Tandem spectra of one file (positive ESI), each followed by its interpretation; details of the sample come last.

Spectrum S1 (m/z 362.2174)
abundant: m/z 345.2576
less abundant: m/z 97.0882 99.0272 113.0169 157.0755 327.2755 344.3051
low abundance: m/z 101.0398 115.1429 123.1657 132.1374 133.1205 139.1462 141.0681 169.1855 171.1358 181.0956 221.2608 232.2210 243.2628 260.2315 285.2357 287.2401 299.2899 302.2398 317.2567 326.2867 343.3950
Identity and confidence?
The ion is C17H32NO7+. A better scan would help confirm this. Observed at 14.3 min.

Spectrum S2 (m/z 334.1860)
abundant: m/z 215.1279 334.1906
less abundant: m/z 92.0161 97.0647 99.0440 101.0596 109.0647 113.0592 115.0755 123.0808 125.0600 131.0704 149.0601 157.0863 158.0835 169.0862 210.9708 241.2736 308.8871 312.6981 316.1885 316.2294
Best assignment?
Tentative composition C15H28NO7+. This spectrum alone may not be enough to confirm it. Estimated probability 0.78. Observed at 14.3 min.
Peak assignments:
- 97.0647 = C6H9O+
- 99.0440 = C5H7O2+
- 101.0596 = C5H9O2+
- 109.0647 = C7H9O+
- 113.0592 = C6H9O2+
- 115.0755 = C6H11O2+
- 123.0808 = C8H11O+
- 125.0600 = C7H9O2+
- 131.0704 = C6H11O3+
- 149.0601 = C9H9O2+
- 157.0863 = C8H13O3+
- 169.0862 = C9H13O3+
- 215.1279 = C11H19O4+

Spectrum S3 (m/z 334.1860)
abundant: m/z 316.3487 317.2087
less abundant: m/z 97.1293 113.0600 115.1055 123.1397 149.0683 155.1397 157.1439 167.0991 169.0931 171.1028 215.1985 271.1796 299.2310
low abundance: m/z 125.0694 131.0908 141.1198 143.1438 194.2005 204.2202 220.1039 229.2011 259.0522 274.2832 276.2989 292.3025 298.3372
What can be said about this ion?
Small ions: 143.1438 C9H19O+, 113.0600 C6H9O2+. Observed at 14.4 min.

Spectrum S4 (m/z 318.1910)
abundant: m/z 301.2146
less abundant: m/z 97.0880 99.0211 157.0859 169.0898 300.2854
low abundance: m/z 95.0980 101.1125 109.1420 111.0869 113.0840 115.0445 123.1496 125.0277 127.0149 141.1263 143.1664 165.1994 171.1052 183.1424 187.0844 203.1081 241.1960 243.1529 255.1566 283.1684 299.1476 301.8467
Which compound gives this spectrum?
The ion is C15H28NO6+. A better scan would help confirm this. Some main peaks are unassigned, so the spectrum may be mixed. Observed at 14.4 min.

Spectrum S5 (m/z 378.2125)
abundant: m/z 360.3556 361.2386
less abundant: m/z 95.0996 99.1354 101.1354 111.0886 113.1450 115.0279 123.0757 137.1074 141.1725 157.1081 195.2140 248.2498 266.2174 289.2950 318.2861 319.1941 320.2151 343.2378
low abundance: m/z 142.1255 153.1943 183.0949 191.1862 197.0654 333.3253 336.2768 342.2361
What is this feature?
Small ions: 157.1081 C6H13N4O+, 137.1074 C8H13N2+. Observed at 14.4 min.

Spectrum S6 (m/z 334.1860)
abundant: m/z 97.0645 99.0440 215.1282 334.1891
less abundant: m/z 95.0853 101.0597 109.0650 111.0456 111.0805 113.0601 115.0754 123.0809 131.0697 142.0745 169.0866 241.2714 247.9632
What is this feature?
Tentative composition C15H28NO7+. This spectrum alone may not be enough to confirm it. Estimated probability 0.80. Observed at 14.5 min.
Peak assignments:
- 95.0853 = C7H11+
- 97.0645 = C6H9O+
- 99.0440 = C5H7O2+
- 101.0597 = C5H9O2+
- 109.0650 = C7H9O+
- 111.0805 = C7H11O+
- 113.0601 = C6H9O2+
- 115.0754 = C6H11O2+
- 123.0809 = C8H11O+
- 131.0697 = C6H11O3+
- 169.0866 = C9H13O3+
- 215.1282 = C11H19O4+
- 334.1891 = precursor

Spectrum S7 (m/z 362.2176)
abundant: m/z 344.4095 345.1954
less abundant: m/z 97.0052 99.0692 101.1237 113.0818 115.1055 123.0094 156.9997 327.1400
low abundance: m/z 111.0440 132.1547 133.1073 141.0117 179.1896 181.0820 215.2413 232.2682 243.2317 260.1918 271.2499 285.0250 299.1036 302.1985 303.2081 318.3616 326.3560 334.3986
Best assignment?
The ion is C17H32NO7+. A better scan would help confirm this. Observed at 14.6 min.

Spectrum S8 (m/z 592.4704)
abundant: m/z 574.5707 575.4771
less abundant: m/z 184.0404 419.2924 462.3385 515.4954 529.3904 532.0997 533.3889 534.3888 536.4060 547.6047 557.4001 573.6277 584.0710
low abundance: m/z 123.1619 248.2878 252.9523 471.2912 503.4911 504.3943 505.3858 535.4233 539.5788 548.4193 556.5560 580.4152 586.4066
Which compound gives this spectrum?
The ion is C32H67NO6P+. A better scan would help confirm this. Observed at 14.7 min.

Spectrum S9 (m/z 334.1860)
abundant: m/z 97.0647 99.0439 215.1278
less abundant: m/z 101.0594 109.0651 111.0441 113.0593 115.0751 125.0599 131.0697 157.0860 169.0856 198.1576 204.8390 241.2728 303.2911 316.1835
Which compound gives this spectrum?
Tentative composition C15H28NO7+. This spectrum alone may not be enough to confirm it. Estimated probability 0.79. Observed at 14.7 min.
Peak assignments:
- 97.0647 = C6H9O+
- 99.0439 = C5H7O2+
- 101.0594 = C5H9O2+
- 109.0651 = C7H9O+
- 111.0441 = C6H7O2+
- 113.0593 = C6H9O2+
- 115.0751 = C6H11O2+
- 125.0599 = C7H9O2+
- 131.0697 = C6H11O3+
- 157.0860 = C8H13O3+
- 169.0856 = C9H13O3+
- 215.1278 = C11H19O4+

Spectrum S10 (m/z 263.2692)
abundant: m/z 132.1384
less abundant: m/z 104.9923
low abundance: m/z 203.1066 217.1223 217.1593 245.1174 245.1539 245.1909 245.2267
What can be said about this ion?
Tentative composition C14H35N2O2+. Estimated probability 0.74. Observed at 14.7 min.
Peak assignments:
- 132.1384 = C7H18NO+

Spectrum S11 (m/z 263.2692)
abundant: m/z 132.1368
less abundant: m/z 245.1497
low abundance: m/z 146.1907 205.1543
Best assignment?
Tentative composition C14H35N2O2+. A better scan would help confirm this. Observed at 14.7 min.

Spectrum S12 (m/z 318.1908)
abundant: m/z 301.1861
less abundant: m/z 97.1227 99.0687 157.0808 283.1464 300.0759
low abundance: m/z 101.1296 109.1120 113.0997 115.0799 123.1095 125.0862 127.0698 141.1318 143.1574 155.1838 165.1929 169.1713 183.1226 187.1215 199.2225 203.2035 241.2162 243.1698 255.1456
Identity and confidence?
The ion is C15H28NO6+. A better scan would help confirm this. Observed at 14.8 min.

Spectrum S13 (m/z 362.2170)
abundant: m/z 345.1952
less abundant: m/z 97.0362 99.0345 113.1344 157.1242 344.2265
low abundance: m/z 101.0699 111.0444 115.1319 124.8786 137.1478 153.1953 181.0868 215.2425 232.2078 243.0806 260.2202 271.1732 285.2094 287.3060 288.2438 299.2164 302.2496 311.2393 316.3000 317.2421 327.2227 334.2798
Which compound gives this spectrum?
The ion is C17H32NO7+. A better scan would help confirm this. Observed at 14.8 min.

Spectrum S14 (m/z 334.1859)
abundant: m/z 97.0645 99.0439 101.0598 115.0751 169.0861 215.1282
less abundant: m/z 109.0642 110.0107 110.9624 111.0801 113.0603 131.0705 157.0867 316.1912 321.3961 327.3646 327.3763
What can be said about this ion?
Tentative composition C15H28NO7+. This spectrum alone may not be enough to confirm it. Estimated probability 0.80. Observed at 14.9 min.
Peak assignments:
- 97.0645 = C6H9O+
- 99.0439 = C5H7O2+
- 101.0598 = C5H9O2+
- 109.0642 = C7H9O+
- 111.0801 = C7H11O+
- 113.0603 = C6H9O2+
- 115.0751 = C6H11O2+
- 131.0705 = C6H11O3+
- 157.0867 = C8H13O3+
- 169.0861 = C9H13O3+
- 215.1282 = C11H19O4+

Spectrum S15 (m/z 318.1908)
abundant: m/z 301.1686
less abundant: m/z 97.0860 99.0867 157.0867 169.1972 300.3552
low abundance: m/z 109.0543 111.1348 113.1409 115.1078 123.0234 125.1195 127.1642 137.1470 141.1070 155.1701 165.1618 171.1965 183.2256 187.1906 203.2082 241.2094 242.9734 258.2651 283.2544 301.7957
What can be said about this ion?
The ion is C15H28NO6+. A better scan would help confirm this. Observed at 14.9 min.

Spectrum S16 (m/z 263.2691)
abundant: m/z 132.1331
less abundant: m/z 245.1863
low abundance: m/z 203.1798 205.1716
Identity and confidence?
Tentative composition C14H35N2O2+. A better scan would help confirm this. Some main peaks are unassigned, so the spectrum may be mixed. Observed at 14.9 min.

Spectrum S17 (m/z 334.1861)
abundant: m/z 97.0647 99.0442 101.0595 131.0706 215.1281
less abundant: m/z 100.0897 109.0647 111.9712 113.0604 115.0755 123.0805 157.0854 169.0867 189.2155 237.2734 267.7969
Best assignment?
Tentative composition C15H28NO7+. This spectrum alone may not be enough to confirm it. Estimated probability 0.79. Observed at 15.0 min.
Peak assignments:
- 97.0647 = C6H9O+
- 99.0442 = C5H7O2+
- 101.0595 = C5H9O2+
- 109.0647 = C7H9O+
- 113.0604 = C6H9O2+
- 115.0755 = C6H11O2+
- 123.0805 = C8H11O+
- 131.0706 = C6H11O3+
- 157.0854 = C8H13O3+
- 169.0867 = C9H13O3+
- 215.1281 = C11H19O4+

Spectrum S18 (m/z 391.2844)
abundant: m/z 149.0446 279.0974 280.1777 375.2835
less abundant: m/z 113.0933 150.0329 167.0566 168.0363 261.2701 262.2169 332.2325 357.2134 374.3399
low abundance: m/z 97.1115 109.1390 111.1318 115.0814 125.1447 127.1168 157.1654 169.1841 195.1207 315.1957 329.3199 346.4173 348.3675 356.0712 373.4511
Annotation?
Tentative composition C24H39O4+. A better scan would help confirm this. Some main peaks are unassigned, so the spectrum may be mixed. Observed at 15.1 min.

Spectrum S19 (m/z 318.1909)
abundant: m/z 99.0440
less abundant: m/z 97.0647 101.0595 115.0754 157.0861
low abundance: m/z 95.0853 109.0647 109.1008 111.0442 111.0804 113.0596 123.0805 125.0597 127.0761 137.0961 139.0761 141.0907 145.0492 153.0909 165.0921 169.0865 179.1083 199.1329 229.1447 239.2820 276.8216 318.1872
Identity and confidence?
Ion C15H28NO6+, likely [M+NH4]+ of C15H24O6; structure open. Estimated probability 0.87. Observed at 15.1 min.
Ranked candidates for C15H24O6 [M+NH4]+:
- CC=COC1C(C2COC(C)(C)O2)OC2OC(C)(C)OC21, p=0.11
- something else, p=0.89
Peak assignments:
- 95.0853 = C7H11+
- 97.0647 = C6H9O+
- 99.0440 = C5H7O2+
- 101.0595 = C5H9O2+
- 111.0442 = C6H7O2+
- 113.0596 = C6H9O2+
- 115.0754 = C6H11O2+
- 123.0805 = C8H11O+
- 125.0597 = C7H9O2+
- 137.0961 = C9H13O+
- 141.0907 = C8H13O2+
- 145.0492 = C6H9O4+
- 157.0861 = C8H13O3+
- 169.0865 = C9H13O3+

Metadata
Species: Homo sapiens
Instrument: LTQ Velos ETD
Clinical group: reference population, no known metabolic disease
Method: LC-MS/MS lipidomics positive mode
Material: blood plasma
Study: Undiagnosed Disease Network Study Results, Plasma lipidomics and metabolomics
